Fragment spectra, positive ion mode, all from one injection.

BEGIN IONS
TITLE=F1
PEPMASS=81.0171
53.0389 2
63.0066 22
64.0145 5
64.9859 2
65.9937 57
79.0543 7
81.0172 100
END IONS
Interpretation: Neutral losses: H2O to 63.0066. Retention time: 1131 s.

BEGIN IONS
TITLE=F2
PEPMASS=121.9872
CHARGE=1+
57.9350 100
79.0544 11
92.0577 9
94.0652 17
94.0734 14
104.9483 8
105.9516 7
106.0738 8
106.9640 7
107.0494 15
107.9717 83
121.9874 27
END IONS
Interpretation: Reads as inorganic or metal-containing ion. A better scan would help confirm this. Retention time: 1129 s.

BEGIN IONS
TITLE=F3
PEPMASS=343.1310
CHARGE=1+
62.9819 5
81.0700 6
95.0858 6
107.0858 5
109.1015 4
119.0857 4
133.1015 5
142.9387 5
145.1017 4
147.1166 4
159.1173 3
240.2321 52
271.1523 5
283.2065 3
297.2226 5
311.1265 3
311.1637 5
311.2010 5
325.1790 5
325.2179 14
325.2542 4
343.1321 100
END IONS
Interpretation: Fragments with one fitting formula: 159.1173 C12H15+, 147.1166 C11H15+, 145.1017 C11H13+, 133.1015 C10H13+, 119.0857 C9H11+, 109.1015 C8H13+, 107.0858 C8H11+, 95.0858 C7H11+, 81.0700 C6H9+. Retention time: 1146 s.

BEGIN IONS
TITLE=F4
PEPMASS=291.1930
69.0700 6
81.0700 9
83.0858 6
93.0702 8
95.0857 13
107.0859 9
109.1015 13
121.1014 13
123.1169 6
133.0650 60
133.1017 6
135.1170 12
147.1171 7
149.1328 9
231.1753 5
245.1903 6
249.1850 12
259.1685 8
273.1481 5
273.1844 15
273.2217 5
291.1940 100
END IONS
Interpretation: Tentative composition C16H28NaO3+. Retention time: 1143 s.
Annotated peaks: m/z 291.1940 C16H28NaO3+ (precursor) | m/z 259.1685 C15H24NaO2+ loss of CH4O | m/z 249.1850 C16H25O2+ loss of H3NaO | m/z 231.1753 C16H23O+ loss of H5NaO2 | m/z 149.1328 C11H17+ loss of C5H11NaO3 | m/z 147.1171 C11H15+ loss of C5H13NaO3 | m/z 135.1170 C10H15+ loss of C6H13NaO3 | m/z 133.1017 C10H13+ loss of C6H15NaO3 | m/z 133.0650 C9H9O+ loss of C7H19NaO2 | m/z 123.1169 C9H15+ loss of C7H13NaO3 | m/z 121.1014 C9H13+ loss of C7H15NaO3 | m/z 109.1015 C8H13+ loss of C8H15NaO3 | m/z 107.0859 C8H11+ loss of C8H17NaO3 | m/z 95.0857 C7H11+ loss of C9H17NaO3 | m/z 93.0702 C7H9+ loss of C9H19NaO3 | m/z 83.0858 C6H11+ | m/z 81.0700 C6H9+ | m/z 69.0700 C5H9+

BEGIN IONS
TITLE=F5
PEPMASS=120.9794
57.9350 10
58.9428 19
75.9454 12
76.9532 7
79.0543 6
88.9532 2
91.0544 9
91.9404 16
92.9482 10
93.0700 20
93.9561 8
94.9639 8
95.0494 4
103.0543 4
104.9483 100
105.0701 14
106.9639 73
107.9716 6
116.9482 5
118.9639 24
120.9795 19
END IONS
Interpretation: Reads as inorganic or metal-containing ion. Retention time: 1138 s.

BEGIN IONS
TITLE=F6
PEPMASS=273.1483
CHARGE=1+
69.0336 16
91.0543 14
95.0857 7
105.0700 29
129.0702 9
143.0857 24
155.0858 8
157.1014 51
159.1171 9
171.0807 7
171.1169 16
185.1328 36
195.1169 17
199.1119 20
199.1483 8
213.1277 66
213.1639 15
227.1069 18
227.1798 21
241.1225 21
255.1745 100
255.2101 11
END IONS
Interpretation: Ion formula C17H21O3+; adduct and structure open. Retention time: 1143 s.
Annotated peaks: m/z 241.1225 C16H17O2+ loss of CH4O | m/z 227.1069 C15H15O2+ loss of C2H6O | m/z 213.1277 C15H17O+ loss of C2H4O2 | m/z 199.1483 C15H19+ loss of C2H2O3 | m/z 199.1119 C14H15O+ loss of C3H6O2 | m/z 195.1169 C15H15+ loss of C2H6O3 | m/z 185.1328 C14H17+ loss of C3H4O3 | m/z 171.1169 C13H15+ loss of C4H6O3 | m/z 171.0807 C12H11O+ loss of C5H10O2 | m/z 159.1171 C12H15+ loss of C5H6O3 | m/z 157.1014 C12H13+ loss of C5H8O3 | m/z 155.0858 C12H11+ loss of C5H10O3 | m/z 143.0857 C11H11+ loss of C6H10O3 | m/z 129.0702 C10H9+ loss of C7H12O3 | m/z 105.0700 C8H9+ loss of C9H12O3 | m/z 95.0857 C7H11+ loss of C10H10O3 | m/z 91.0543 C7H7+ loss of C10H14O3 | m/z 69.0336 C4H5O+

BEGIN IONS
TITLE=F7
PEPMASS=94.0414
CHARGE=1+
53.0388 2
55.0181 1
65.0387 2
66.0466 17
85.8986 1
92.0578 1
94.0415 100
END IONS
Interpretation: Neutral losses: CO to 66.0466. Fragments with one fitting formula: 65.0387 C5H5+, 55.0181 C3H3O+, 53.0388 C4H5+. Retention time: 1139 s.

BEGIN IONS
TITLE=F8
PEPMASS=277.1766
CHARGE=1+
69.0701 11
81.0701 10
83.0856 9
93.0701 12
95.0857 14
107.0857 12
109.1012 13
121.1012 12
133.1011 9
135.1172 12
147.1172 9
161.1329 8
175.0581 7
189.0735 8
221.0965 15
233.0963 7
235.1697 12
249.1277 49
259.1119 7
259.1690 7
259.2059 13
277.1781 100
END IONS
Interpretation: Tentative composition C15H26NaO3+. A better scan would help confirm this. Retention time: 1144 s.
Annotated peaks: m/z 277.1781 C15H26NaO3+ (precursor) | m/z 235.1697 C15H23O2+ loss of H3NaO | m/z 161.1329 C12H17+ loss of C3H9NaO3 | m/z 147.1172 C11H15+ loss of C4H11NaO3 | m/z 135.1172 C10H15+ loss of C5H11NaO3 | m/z 133.1011 C10H13+ loss of C5H13NaO3 | m/z 121.1012 C9H13+ loss of C6H13NaO3 | m/z 109.1012 C8H13+ loss of C7H13NaO3 | m/z 107.0857 C8H11+ loss of C7H15NaO3 | m/z 95.0857 C7H11+ loss of C8H15NaO3 | m/z 93.0701 C7H9+ loss of C8H17NaO3 | m/z 83.0856 C6H11+ loss of C9H15NaO3 | m/z 81.0701 C6H9+ loss of C9H17NaO3 | m/z 69.0701 C5H9+

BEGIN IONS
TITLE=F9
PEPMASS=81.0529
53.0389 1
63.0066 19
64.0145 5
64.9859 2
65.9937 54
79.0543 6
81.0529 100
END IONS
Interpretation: Tentative composition C5H6N+. The selected precursor is its M+1 isotope peak. Retention time: 1136 s.

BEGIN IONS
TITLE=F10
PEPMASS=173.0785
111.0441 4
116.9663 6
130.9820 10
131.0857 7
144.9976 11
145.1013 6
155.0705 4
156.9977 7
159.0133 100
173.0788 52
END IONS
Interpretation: Tentative composition C6H14NaO4+. Another ion of the same compound would help confirm this. Much of the strong signal is not assigned to this ion. Retention time: 1138 s.

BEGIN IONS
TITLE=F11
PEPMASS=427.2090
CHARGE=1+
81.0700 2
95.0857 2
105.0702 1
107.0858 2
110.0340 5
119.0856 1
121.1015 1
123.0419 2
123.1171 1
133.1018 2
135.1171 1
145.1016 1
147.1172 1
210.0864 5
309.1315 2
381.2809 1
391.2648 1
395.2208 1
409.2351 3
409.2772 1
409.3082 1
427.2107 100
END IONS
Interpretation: C23H32NaO6+; most likely C23H32O6 as [M+Na]+. No structure assigned. Retention time: 1140 s.
Annotated peaks: m/z 427.2107 C23H32NaO6+ (precursor) | m/z 309.1315 C14H22NaO6+ loss of C9H10 | m/z 147.1172 C11H15+ | m/z 145.1016 C11H13+ | m/z 135.1171 C10H15+ | m/z 133.1018 C10H13+ | m/z 123.1171 C9H15+ | m/z 123.0419 C5H8NaO2+ | m/z 121.1015 C9H13+ | m/z 119.0856 C9H11+ | m/z 107.0858 C8H11+ | m/z 105.0702 C8H9+ | m/z 95.0857 C7H11+ | m/z 81.0700 C6H9+
Chance of each structure for C23H32O6 [M+Na]+: CC12CCC(=O)C=C1CCC1C2C(O)CC2(C)C1CCC21OCOC12COCO2 (7%) | CC12CCC3C(CCC4(O)CC(O)CCC34O)C1(O)CCC2c1ccc(=O)oc1 (3%) | something else (90%)

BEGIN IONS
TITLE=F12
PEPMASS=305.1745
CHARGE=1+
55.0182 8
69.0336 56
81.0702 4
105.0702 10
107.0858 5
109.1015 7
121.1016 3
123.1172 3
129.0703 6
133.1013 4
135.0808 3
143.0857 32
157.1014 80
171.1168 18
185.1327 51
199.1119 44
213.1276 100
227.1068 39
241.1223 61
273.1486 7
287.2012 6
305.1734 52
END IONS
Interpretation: Tentative formulas, best first: C18H25O4+ (score 0.84, explains 97%). Under C18H25O4+: main product ions: 273.1486 C17H21O3+, 241.1223 C16H17O2+, 227.1068 C15H15O2+, 213.1276 C15H17O+, 199.1119 C14H15O+, 185.1327 C14H17+, 171.1168 C13H15+, 157.1014 C12H13+, 143.0857 C11H11+, 133.1013 C10H13+, 129.0703 C10H9+, 109.1015 C8H13+, 107.0858 C8H11+, 105.0702 C8H9+, 69.0336 C4H5O+, 55.0182 C3H3O+. Retention time: 1126 s.

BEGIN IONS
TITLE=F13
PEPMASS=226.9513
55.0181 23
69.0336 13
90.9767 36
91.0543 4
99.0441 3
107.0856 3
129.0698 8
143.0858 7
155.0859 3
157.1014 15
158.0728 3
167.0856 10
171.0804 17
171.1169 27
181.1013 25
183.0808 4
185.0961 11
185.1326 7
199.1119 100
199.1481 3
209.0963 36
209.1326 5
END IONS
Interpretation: Probably not a sample metabolite as such: salt cluster ion, C3HO4F3Na3+. A better scan would help confirm this. Retention time: 1139 s.

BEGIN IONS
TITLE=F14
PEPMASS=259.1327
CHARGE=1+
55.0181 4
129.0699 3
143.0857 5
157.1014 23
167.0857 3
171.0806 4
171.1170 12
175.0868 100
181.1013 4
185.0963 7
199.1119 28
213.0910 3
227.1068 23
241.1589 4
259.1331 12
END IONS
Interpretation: Tentative composition C16H19O3+. Retention time: 1132 s.

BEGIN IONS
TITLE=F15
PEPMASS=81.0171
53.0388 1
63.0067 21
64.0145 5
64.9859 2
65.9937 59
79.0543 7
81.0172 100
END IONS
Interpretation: Neutral losses: H2O to 63.0067. Retention time: 1120 s.

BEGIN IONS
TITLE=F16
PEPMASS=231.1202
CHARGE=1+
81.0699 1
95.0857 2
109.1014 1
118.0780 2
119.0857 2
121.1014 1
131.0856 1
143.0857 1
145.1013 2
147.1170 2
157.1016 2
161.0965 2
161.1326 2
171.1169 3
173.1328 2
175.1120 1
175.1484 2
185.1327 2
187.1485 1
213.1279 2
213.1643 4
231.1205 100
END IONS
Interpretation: Fragments with one fitting formula: 173.1328 C13H17+, 171.1169 C13H15+, 157.1016 C12H13+, 147.1170 C11H15+, 145.1013 C11H13+, 143.0857 C11H11+, 131.0856 C10H11+, 121.1014 C9H13+, 119.0857 C9H11+, 95.0857 C7H11+, 81.0699 C6H9+. Retention time: 1146 s.

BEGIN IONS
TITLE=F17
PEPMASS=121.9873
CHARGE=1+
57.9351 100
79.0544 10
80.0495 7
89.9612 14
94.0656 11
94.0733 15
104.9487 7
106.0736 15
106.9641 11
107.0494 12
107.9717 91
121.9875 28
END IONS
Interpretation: Reads as inorganic or metal-containing ion. A better scan would help confirm this. Retention time: 1140 s.

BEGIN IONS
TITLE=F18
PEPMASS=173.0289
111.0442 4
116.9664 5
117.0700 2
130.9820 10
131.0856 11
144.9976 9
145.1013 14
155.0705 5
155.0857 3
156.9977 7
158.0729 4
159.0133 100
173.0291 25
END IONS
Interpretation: Neutral losses: C3H6 to 130.9820. Retention time: 1130 s.

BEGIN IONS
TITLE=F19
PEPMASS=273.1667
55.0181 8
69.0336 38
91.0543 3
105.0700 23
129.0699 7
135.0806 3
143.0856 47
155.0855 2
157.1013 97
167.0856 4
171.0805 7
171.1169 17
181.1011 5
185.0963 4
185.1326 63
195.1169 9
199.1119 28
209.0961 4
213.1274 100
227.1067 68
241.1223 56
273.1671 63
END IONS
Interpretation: Fragments with one fitting formula: 171.1169 C13H15+, 157.1013 C12H13+, 143.0856 C11H11+, 129.0699 C10H9+, 105.0700 C8H9+, 69.0336 C4H5O+, 55.0181 C3H3O+. Retention time: 1128 s.

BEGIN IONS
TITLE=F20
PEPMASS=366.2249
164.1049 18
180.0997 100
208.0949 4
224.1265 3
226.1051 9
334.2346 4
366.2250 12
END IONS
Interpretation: Tentative composition C18H33NNaO5+. Retention time: 1123 s.
Annotated peaks: m/z 366.2250 C18H33NNaO5+ (precursor) | m/z 226.1051 C9H17NNaO4+ loss of C9H16O | m/z 180.0997 C8H15NNaO2+ loss of C10H18O3 | m/z 164.1049 C8H15NNaO+

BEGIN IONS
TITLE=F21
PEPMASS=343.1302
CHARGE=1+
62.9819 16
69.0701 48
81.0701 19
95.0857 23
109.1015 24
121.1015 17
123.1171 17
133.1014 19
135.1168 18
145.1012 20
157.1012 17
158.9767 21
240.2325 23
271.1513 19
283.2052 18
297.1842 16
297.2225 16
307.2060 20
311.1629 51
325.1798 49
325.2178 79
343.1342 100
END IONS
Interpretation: C18H24KO4+; most likely C18H24O4 as [M+K]+. No structure assigned. Another ion of the same compound would help confirm this. Retention time: 1120 s.
Annotated peaks: m/z 343.1342 C18H24KO4+ (precursor) | m/z 157.1012 C12H13+ loss of C6H11KO4 | m/z 145.1012 C11H13+ loss of C7H11KO4 | m/z 135.1168 C10H15+ | m/z 133.1014 C10H13+ | m/z 123.1171 C9H15+ | m/z 121.1015 C9H13+ | m/z 109.1015 C8H13+ | m/z 95.0857 C7H11+ | m/z 81.0701 C6H9+ | m/z 69.0701 C5H9+

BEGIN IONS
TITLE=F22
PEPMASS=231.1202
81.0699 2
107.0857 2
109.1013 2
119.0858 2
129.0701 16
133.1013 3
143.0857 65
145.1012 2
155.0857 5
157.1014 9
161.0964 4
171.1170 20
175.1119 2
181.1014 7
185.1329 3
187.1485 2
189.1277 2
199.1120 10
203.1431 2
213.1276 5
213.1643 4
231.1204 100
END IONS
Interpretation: Fragments with one fitting formula: 171.1170 C13H15+, 157.1014 C12H13+, 155.0857 C12H11+, 143.0857 C11H11+, 129.0701 C10H9+. Tentative formulas, best first: C15H19S+ (score 0.43, explains 75%). Retention time: 1125 s.

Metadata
Instrument: Q Exactive HF
Preparation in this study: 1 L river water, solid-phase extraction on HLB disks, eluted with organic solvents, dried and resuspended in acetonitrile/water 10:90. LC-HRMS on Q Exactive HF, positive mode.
Material: river surface water
Method: LC-HRMS Q Exactive HF, positive mode
Extract: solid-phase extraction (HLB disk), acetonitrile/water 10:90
Setting: river, Luxembourg monitoring
Title: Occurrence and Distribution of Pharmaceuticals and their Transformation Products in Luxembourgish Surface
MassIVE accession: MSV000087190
